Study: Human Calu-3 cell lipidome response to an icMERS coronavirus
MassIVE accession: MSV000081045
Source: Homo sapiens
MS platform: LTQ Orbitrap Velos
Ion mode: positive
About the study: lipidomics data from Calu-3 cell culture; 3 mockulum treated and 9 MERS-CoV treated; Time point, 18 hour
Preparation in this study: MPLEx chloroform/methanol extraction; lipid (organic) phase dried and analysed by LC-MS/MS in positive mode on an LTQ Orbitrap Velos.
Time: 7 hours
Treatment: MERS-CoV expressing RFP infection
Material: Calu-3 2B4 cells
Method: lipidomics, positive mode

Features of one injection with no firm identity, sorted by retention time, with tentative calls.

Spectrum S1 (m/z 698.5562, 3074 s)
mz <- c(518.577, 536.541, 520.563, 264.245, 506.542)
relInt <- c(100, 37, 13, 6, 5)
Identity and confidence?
Best ion formula, uncertain: C40H76NO8+.
Peaks: 536.541 = C35H70NO2+ (loss of C5H6O6)

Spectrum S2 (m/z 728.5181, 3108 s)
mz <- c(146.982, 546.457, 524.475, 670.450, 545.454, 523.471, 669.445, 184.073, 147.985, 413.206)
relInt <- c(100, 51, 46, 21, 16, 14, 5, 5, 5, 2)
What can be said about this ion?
Ion C38H76NNaO8P+, likely [M+Na]+ of C38H76NO8P; structure open. Class: Glycerophospholipids.
Peaks: 146.982 = C2H5NaO4P+ | 669.445 = C35H67NaO8P+ (loss of C3H9N)

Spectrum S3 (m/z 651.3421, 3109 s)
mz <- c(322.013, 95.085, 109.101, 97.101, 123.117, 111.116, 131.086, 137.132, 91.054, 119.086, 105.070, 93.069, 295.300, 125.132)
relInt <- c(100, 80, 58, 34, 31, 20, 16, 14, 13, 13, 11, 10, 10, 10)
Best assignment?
Low-mass fragments fit 137.132 C10H17+, 131.086 C10H11+, 125.132 C9H17+, 123.117 C9H15+, 119.086 C9H11+, 111.116 C8H15+, 109.101 C8H13+, 105.070 C8H9+, 97.101 C7H13+, 95.085 C7H11+, 93.069 C7H9+, 91.054 C7H7+.

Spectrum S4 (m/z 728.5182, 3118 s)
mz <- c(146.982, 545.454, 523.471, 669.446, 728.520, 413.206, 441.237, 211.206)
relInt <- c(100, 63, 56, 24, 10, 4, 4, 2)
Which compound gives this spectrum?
Ion C38H76NNaO8P+, likely [M+Na]+ of C38H76NO8P; structure open. Class: Glycerophospholipids.
Peaks: 146.982 = C2H5NaO4P+ | 523.471 = C33H63O4+ | 669.446 = C35H67NaO8P+ (loss of C3H9N) | 728.520 = C38H76NNaO8P+ precursor

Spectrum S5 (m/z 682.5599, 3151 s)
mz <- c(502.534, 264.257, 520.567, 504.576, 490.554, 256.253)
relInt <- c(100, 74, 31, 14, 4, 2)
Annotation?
Composition C40H76NO7+; not identified further. A better scan would help confirm this.

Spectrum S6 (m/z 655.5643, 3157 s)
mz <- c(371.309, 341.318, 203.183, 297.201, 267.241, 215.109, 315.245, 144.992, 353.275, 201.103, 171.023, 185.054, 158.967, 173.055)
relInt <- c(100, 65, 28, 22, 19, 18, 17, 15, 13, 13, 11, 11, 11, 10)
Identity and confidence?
Composition C43H75O4+; not identified further. A better scan would help confirm this.

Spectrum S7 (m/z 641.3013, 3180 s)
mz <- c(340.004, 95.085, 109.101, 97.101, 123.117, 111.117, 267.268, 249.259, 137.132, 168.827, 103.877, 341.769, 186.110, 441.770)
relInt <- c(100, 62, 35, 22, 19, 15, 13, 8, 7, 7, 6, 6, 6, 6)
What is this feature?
Low-mass fragments fit 137.132 C10H17+, 123.117 C9H15+, 111.117 C8H15+, 109.101 C8H13+, 97.101 C7H13+, 95.085 C7H11+.

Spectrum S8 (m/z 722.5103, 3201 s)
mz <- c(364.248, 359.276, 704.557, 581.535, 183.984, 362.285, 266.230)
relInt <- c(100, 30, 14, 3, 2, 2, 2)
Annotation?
Tentatively the lipid PE 36:4 (C41H74NO8P, [M+H-H2O]+). A better scan would help confirm this.
Peaks: 364.248 = C21H34NO4+

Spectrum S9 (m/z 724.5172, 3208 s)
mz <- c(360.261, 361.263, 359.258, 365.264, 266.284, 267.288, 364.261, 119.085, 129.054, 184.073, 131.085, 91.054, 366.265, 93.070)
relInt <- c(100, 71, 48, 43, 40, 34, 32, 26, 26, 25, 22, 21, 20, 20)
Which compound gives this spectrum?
Composition C41H73NO7P+; not identified further. Class: Glycerophospholipids. The selected precursor is its M+2 isotope peak.

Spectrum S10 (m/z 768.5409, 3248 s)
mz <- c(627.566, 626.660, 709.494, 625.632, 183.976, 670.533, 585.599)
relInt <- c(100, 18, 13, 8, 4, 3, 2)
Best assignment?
Best ion formula, uncertain: C43H77NO8P+. The selected precursor is its M+2 isotope peak.

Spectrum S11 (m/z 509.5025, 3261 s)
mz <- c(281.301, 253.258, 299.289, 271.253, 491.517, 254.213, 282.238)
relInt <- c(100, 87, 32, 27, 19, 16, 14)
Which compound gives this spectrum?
Composition C32H65N2O2+; not identified further. A better scan would help confirm this. Much of the strong signal is not assigned to this ion.

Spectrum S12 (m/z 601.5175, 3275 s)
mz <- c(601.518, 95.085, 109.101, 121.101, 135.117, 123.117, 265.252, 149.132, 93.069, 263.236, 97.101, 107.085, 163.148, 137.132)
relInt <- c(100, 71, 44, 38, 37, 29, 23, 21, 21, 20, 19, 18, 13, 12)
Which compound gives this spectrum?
Ion C39H69O4+, likely [M+H-H2O]+ of C39H70O5; structure open.
Peaks: 93.069 = C7H9+ | 95.085 = C7H11+ | 97.101 = C7H13+ | 107.085 = C8H11+ | 109.101 = C8H13+ | 121.101 = C9H13+ | 123.117 = C9H15+ | 135.117 = C10H15+ | 137.132 = C10H17+ | 149.132 = C11H17+ | 163.148 = C12H19+ | 263.236 = C18H31O+ | 265.252 = C18H33O+ | 601.518 = C39H69O4+ precursor

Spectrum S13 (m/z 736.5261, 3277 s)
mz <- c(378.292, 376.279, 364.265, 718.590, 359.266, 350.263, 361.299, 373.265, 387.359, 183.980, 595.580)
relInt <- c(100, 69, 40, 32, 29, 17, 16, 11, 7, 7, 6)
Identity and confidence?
Composition C42H75NO7P+; not identified further. A better scan would help confirm this.

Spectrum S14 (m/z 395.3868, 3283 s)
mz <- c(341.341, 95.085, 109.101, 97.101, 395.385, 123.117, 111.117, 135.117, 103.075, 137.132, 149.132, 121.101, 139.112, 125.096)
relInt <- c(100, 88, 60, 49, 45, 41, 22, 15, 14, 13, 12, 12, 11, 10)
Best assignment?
Best ion formula, uncertain: C26H51O2+.
Peaks: 95.085 = C7H11+ | 97.101 = C7H13+ | 103.075 = C5H11O2+ | 109.101 = C8H13+ | 111.117 = C8H15+ | 121.101 = C9H13+ | 123.117 = C9H15+ | 125.096 = C8H13O+ | 135.117 = C10H15+ | 137.132 = C10H17+ | 139.112 = C9H15O+ | 149.132 = C11H17+ | 341.341 = C22H45O2+ (loss of C4H6) | 395.385 = C26H51O2+ precursor

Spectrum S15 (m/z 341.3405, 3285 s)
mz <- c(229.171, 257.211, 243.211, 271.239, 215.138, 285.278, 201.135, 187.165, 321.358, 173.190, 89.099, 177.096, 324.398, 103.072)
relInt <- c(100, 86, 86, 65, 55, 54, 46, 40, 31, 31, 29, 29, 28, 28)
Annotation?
Best ion formula, uncertain: C22H45O2+. Much of the strong signal is not assigned to this ion.

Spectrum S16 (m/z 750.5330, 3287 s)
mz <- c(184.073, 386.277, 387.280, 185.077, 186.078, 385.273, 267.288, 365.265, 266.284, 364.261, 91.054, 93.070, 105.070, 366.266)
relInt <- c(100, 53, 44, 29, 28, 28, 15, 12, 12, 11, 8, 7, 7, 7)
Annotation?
Low-mass fragments fit 105.070 C8H9+, 93.070 C7H9+, 91.054 C7H7+.

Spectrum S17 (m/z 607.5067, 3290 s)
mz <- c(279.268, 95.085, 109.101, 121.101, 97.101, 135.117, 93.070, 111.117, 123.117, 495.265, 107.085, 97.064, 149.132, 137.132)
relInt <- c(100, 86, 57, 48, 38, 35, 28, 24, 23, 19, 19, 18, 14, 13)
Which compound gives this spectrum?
Best ion formula, uncertain: C41H67O3+.
Peaks: 93.070 = C7H9+ | 95.085 = C7H11+ | 97.064 = C6H9O+ | 97.101 = C7H13+ | 107.085 = C8H11+ | 109.101 = C8H13+ | 111.117 = C8H15+ | 121.101 = C9H13+ | 123.117 = C9H15+ | 135.117 = C10H15+ | 137.132 = C10H17+ | 149.132 = C11H17+ | 279.268 = C19H35O+

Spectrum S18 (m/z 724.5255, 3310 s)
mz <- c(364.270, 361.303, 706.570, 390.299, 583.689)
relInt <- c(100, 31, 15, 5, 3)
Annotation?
Best ion formula, uncertain: C41H75NO7P+. A better scan would help confirm this.

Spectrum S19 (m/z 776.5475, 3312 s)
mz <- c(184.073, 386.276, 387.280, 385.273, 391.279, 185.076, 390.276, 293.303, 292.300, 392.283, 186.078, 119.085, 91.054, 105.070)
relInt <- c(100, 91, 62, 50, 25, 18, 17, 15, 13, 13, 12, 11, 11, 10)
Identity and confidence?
Best ion formula, uncertain: C45H77NO7P+. The selected precursor is its M+2 isotope peak.

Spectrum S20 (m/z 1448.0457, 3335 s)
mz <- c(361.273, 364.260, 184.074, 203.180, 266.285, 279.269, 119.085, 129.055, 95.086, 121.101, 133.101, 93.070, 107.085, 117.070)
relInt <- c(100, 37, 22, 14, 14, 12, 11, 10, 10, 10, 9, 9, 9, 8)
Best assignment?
Tentatively the lipid PE O-36:5 (C41H74NO7P, [2M+H]+). This ion alone may not settle the call.
Peaks: 93.070 = C7H9+ | 95.086 = C7H11+ | 107.085 = C8H11+ | 117.070 = C9H9+ | 119.085 = C9H11+ | 121.101 = C9H13+ | 129.055 = C6H9O3+ | 133.101 = C10H13+ | 184.074 = C5H15NO4P+ | 203.180 = C15H23+ | 266.285 = C18H36N+ | 279.269 = C19H35O+ | 361.273 = C23H37O3+ | 364.260 = C18H39NO4P+

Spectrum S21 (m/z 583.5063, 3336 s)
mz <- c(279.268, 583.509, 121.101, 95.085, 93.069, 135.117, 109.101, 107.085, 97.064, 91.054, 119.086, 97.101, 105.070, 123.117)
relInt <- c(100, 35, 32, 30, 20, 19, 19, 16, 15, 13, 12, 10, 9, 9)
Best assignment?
Best ion formula, uncertain: C39H67O3+.
Peaks: 91.054 = C7H7+ | 93.069 = C7H9+ | 95.085 = C7H11+ | 97.064 = C6H9O+ | 97.101 = C7H13+ | 105.070 = C8H9+ | 107.085 = C8H11+ | 109.101 = C8H13+ | 119.086 = C9H11+ | 121.101 = C9H13+ | 123.117 = C9H15+ | 135.117 = C10H15+ | 279.268 = C19H35O+ | 583.509 = C39H67O3+ precursor

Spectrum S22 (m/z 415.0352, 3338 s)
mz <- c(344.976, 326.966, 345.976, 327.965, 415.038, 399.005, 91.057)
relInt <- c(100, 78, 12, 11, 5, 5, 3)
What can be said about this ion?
Reads as inorganic or metal-containing ion.

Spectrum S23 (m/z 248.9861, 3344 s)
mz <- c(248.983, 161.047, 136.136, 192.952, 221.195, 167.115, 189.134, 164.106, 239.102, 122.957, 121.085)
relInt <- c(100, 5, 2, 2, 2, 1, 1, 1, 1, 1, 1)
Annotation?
Reads as inorganic or metal-containing ion. A better scan would help confirm this.

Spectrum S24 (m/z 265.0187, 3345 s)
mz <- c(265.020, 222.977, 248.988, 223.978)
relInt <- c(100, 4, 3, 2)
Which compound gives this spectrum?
Reads as inorganic or metal-containing ion.

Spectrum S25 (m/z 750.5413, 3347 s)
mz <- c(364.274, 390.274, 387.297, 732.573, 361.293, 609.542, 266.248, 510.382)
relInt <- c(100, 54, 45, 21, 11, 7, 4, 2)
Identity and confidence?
Best ion formula, uncertain: C43H77NO7P+.
Peaks: 390.274 = C24H38O4+•

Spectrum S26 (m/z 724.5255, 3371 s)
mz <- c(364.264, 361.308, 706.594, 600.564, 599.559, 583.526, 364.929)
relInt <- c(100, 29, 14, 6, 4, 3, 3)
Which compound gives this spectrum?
Best ion formula, uncertain: C41H75NO7P+.
Peaks: 361.308 = C24H41O2+ | 364.264 = C25H34NO+

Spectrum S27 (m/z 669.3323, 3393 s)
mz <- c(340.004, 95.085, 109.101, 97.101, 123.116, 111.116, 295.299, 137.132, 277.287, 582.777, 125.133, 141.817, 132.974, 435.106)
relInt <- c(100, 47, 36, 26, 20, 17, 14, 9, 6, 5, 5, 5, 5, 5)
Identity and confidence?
Low-mass fragments fit 137.132 C10H17+, 125.133 C9H17+, 123.116 C9H15+, 111.116 C8H15+, 109.101 C8H13+, 97.101 C7H13+, 95.085 C7H11+.

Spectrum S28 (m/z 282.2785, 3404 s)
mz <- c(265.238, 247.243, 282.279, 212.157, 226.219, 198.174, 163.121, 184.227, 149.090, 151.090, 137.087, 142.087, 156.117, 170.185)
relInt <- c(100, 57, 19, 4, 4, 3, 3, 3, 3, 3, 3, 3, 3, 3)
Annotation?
Composition C18H36NO+; not identified further. A better scan would help confirm this.

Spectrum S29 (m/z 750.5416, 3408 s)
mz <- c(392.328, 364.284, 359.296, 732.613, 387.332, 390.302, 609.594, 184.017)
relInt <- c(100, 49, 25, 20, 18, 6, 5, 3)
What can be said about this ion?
Tentatively the lipid PE 38:4 (C43H78NO8P, [M+H-H2O]+). A better scan would help confirm this.
Peaks: 364.284 = C22H38NO3+ | 392.328 = C21H47NO3P+
